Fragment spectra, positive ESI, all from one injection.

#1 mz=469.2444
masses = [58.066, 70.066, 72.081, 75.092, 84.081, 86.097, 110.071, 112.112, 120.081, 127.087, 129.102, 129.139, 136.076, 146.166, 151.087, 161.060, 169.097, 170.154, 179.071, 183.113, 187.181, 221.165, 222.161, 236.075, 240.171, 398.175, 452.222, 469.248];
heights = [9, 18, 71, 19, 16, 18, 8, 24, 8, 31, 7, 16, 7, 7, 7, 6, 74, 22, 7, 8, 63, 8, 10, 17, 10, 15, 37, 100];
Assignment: Fragments with one fitting formula: 112.112 C7H14N+, 75.092 C3H11N2+, 72.081 C4H10N+. Candidate ion formulas, none certain: C25H33N4O5+ (score 0.11, explains 89%). tR 1.6 min.

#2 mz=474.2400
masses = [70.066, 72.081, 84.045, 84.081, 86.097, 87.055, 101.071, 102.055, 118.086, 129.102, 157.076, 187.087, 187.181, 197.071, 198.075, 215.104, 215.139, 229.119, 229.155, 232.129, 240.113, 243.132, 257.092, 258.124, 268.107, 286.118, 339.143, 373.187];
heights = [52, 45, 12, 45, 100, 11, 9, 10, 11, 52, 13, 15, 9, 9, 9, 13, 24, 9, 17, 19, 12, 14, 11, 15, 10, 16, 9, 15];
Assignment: Fragments with one fitting formula: 86.097 C5H12N+, 84.081 C5H10N+, 70.066 C4H8N+. Often a marker: 86.097 (leucine or isoleucine immonium), 84.081 (lysine or pipecolate immonium), 70.066 (proline immonium); isomers are possible. tR 1.6 min.

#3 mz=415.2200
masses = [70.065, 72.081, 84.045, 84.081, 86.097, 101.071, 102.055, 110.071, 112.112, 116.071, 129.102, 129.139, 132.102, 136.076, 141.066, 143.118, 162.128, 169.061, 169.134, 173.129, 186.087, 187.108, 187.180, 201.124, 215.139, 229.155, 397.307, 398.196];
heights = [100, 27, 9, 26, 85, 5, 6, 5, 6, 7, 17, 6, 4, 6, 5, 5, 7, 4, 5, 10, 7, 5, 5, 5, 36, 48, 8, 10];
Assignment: Fragments with one fitting formula: 86.097 C5H12N+, 72.081 C4H10N+, 70.065 C4H8N+. Often a marker: 86.097 (leucine or isoleucine immonium), 70.065 (proline immonium); isomers are possible. Candidate ion formulas, none certain: C18H31N4O7+ (score 0.27, explains 93%). tR 1.6 min.

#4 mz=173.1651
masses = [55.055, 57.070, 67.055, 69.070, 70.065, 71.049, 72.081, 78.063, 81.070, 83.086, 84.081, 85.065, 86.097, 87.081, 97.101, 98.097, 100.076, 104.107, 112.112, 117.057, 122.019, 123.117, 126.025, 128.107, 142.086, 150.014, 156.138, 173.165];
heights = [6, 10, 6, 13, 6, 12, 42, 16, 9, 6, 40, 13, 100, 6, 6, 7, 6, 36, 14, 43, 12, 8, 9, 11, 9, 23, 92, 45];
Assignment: Losses from the precursor: NH3 to 156.138, C2H7N to 128.107. Likely formula C9H20N2O ([M+H]+, ion C9H21N2O+). Estimated probability 0.70. tR 1.7 min.

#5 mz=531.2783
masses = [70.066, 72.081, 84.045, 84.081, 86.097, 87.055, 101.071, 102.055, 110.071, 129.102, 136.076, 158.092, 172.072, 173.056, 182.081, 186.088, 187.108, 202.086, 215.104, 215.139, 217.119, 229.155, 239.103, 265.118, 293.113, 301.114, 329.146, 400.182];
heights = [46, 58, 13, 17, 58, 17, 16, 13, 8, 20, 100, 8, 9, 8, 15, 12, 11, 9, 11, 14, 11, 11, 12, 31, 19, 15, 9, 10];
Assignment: Ion formula probably C22H39N6O9+. The call may need more than this one scan. Estimated probability 0.56. tR 1.7 min.

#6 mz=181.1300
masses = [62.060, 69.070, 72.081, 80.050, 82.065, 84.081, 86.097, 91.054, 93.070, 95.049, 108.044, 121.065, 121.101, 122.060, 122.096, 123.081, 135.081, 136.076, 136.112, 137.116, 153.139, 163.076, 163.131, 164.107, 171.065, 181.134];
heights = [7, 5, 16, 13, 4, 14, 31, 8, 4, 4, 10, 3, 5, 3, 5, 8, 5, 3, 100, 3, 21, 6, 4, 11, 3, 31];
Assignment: Fragments with one fitting formula: 86.097 C5H12N+, 84.081 C5H10N+, 72.081 C4H10N+. Often a marker: 86.097 (leucine or isoleucine immonium); isomers are possible. tR 1.7 min.

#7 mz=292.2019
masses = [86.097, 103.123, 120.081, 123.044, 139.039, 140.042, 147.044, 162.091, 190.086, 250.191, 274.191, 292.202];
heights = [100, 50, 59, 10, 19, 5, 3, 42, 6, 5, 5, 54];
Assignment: Likely formula C16H25N3O2 ([M+H]+, ion C16H26N3O2+). Likely class: Carboxylic acids and derivatives. Estimated probability 0.86. tR 1.8 min.
Possible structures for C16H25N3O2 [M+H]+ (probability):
  CC(=O)NC(Cc1ccccc1)C(=O)NCCCCCN (in silico): 0.22
  something else: 0.78

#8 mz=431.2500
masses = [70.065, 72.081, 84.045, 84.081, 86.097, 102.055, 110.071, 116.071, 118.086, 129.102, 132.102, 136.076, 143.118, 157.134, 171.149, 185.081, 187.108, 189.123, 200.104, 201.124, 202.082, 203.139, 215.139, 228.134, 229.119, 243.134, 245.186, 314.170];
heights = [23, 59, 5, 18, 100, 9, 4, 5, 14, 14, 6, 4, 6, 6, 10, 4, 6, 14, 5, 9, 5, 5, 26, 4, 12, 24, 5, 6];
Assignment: [M+H]+ of C19H34N4O7; a weak lead is CCC(C)C(N)C(=O)NC(C)C(=O)NC(C(=O)NC(CCC(=O)O)C(=O)O)C(C)C or something close to it. Estimated probability 0.51. tR 1.8 min.

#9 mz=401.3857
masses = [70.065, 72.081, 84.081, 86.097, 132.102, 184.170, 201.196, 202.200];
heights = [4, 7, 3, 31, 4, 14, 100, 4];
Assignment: Ion formula probably C22H49N4O2+. This ion alone may not settle the call. Estimated probability 0.67. tR 1.9 min.

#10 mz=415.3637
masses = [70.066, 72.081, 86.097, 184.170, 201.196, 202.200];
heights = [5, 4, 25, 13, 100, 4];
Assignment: Fragments with one fitting formula: 86.097 C5H12N+. Often a marker: 86.097 (leucine or isoleucine immonium); isomers are possible. Candidate ion formulas, none certain: C22H47N4O3+ (score 0.56, explains 95%). If right, neutral C22H46N4O3, [M+H]+. tR 1.9 min.

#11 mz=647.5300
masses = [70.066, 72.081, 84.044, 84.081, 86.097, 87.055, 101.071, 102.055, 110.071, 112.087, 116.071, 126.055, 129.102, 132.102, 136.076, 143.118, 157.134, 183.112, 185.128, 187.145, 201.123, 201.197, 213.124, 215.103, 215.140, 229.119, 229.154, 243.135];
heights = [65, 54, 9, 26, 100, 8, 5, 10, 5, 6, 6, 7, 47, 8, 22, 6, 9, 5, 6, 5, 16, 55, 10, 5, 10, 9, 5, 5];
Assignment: Fragments with one fitting formula: 86.097 C5H12N+, 72.081 C4H10N+, 70.066 C4H8N+. Often a marker: 86.097 (leucine or isoleucine immonium), 70.066 (proline immonium); isomers are possible. tR 1.9 min.

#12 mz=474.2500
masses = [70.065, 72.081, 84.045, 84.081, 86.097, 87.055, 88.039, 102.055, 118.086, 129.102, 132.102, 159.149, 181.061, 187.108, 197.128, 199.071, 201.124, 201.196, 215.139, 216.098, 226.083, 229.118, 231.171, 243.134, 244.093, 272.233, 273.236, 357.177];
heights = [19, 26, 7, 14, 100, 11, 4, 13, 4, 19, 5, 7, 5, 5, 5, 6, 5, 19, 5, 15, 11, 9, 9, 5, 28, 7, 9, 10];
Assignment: Fragments with one fitting formula: 86.097 C5H12N+, 72.081 C4H10N+, 70.065 C4H8N+. Often a marker: 86.097 (leucine or isoleucine immonium), 70.065 (proline immonium); isomers are possible. tR 1.9 min.

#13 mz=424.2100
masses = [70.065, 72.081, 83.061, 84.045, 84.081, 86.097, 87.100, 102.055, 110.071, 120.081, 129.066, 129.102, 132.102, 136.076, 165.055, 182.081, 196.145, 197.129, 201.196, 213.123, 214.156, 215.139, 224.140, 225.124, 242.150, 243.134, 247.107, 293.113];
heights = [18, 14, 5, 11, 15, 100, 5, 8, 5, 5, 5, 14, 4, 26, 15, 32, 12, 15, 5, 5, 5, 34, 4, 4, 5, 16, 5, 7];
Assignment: [M+H]+ of C20H29N3O7; a weak lead is Glu-Leu-Tyr, CC(C)CC(NC(=O)C(N)CCC(=O)O)C(=O)NC(Cc1ccc(O)cc1)C(=O)O or something close to it. Likely class: Polypeptides. Estimated probability 0.52. tR 1.9 min.
Possible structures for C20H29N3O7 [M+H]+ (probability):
  Glu-Leu-Tyr, CC(C)CC(NC(=O)C(N)CCC(=O)O)C(=O)NC(Cc1ccc(O)cc1)C(=O)O: 0.07
  Leu-Glu-Tyr, CC(C)CC(N)C(=O)NC(CCC(=O)O)C(=O)NC(Cc1ccc(O)cc1)C(=O)O: 0.05
  Glu-Ile-Tyr, CCC(C)C(NC(=O)C(N)CCC(=O)O)C(=O)NC(Cc1ccc(O)cc1)C(=O)O: 0.04
  Ile-Glu-Tyr, CCC(C)C(N)C(=O)NC(CCC(=O)O)C(=O)NC(Cc1ccc(O)cc1)C(=O)O: 0.03
  something else: 0.81

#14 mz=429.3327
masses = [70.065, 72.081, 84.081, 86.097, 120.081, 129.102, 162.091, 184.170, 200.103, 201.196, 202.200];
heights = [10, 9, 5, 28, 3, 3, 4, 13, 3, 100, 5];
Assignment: Fragments with one fitting formula: 86.097 C5H12N+, 72.081 C4H10N+, 70.065 C4H8N+. Often a marker: 86.097 (leucine or isoleucine immonium); isomers are possible. Candidate ion formulas, none certain: C23H45N2O5+ (score 0.53, explains 92%). If right, neutral C23H44N2O5, [M+H]+. tR 1.9 min.

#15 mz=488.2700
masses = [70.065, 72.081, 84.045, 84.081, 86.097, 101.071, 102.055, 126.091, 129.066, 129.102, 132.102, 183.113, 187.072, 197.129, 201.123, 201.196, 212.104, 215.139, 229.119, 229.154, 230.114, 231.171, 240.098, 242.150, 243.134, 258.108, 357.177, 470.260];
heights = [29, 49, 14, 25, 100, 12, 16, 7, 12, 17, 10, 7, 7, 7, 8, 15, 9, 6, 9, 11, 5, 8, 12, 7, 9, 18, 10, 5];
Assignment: Ion formula probably C21H38N5O8+. Estimated probability 0.68. tR 1.9 min.

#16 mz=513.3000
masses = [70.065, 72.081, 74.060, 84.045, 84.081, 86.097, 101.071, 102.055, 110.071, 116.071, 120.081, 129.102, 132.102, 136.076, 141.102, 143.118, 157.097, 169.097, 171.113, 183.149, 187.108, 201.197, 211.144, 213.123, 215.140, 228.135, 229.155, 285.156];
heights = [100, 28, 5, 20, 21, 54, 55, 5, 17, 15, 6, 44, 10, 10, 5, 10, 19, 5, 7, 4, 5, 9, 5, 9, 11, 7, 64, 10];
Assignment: Fragments with one fitting formula: 101.071 C4H9N2O+, 86.097 C5H12N+, 70.065 C4H8N+. Often a marker: 86.097 (leucine or isoleucine immonium), 70.065 (proline immonium); isomers are possible. tR 2.0 min.

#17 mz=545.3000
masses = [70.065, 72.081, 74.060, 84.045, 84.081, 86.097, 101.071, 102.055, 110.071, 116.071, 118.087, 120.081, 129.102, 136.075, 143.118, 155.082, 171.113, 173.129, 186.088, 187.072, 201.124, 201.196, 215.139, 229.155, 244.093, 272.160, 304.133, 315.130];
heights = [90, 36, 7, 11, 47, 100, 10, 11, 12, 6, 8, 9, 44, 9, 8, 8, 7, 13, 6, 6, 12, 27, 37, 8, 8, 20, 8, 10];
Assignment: Fragments with one fitting formula: 86.097 C5H12N+, 84.081 C5H10N+, 70.065 C4H8N+. Often a marker: 86.097 (leucine or isoleucine immonium), 84.081 (lysine or pipecolate immonium), 70.065 (proline immonium); isomers are possible. tR 2.0 min.

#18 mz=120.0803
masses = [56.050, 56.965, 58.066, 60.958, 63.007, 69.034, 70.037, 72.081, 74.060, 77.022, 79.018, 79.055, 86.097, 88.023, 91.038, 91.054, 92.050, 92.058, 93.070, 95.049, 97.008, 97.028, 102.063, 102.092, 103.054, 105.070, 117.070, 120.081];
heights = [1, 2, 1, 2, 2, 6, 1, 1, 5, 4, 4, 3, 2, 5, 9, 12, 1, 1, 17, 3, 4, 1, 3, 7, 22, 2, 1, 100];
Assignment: Losses from the precursor: NH3 to 103.054, HCN to 93.070. Composition C8H10N+; not identified further. tR 2.0 min.

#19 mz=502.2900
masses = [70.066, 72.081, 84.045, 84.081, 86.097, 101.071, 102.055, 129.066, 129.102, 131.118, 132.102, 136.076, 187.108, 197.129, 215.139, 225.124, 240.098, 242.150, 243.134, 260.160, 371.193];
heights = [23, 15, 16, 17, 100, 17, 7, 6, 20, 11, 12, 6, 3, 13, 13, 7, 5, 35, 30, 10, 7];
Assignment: Ion formula probably C22H40N5O8+. Estimated probability 0.68. tR 2.0 min.

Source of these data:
Species: Homo sapiens
Instrument: Q Exactive
Clinical group: healthy
Method: C18 positive ESI, Q Exactive
Material: feces
Extract: ethanol-water (9:1)
Dataset: Amerindians UrbanizationGradient
